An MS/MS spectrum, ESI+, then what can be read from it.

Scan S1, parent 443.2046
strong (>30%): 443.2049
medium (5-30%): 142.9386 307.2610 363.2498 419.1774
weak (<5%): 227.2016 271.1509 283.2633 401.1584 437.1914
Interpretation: Mass differences fit C3H6 to 401.1584, SO3 to 363.2498. Formula: undetermined. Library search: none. Retention time: 8.4 min.

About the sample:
Source given for the study: Homo sapiens
MS platform: maXis
Health: no asthma
Material: child mattress dust
Dataset: Mattress Dust
Keywords: asthma
